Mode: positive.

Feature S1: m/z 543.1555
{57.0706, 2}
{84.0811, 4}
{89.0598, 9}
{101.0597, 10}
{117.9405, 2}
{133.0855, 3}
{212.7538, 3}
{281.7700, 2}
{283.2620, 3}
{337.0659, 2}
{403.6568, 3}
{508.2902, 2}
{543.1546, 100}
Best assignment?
Fragments with one fitting formula: 101.0597 C5H9O2+, 89.0598 C4H9O2+, 84.0811 C5H10N+. Possible markers: 89.0598 (polyethylene glycol unit), 84.0811 (lysine or pipecolate immonium). Observed at 7.7 min.

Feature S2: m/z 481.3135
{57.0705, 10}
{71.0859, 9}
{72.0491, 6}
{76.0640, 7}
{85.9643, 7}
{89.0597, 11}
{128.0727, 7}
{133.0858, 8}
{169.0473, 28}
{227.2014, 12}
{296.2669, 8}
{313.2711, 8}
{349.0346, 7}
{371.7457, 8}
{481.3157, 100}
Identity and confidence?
Fragments with one fitting formula: 133.0858 C6H13O3+, 89.0597 C4H9O2+, 71.0859 C5H11+, 57.0705 C4H9+. Possible markers: 133.0858 (polyethylene glycol unit), 89.0597 (polyethylene glycol unit). Observed at 7.7 min.

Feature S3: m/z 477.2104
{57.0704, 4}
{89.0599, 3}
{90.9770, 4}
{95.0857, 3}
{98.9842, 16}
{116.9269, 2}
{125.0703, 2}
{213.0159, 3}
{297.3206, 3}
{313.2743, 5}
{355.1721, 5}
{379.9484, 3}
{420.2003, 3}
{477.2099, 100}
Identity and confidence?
Fragments with one fitting formula: 95.0857 C7H11+, 89.0599 C4H9O2+, 57.0704 C4H9+. Possible markers: 89.0599 (polyethylene glycol unit). Observed at 7.7 min.

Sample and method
MS platform: Q Exactive
Study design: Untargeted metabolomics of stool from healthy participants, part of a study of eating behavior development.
Method: C18 RP-UHPLC, Q Exactive, positive mode
Run type: blank
Project: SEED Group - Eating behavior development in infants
Keywords: Metabolomics
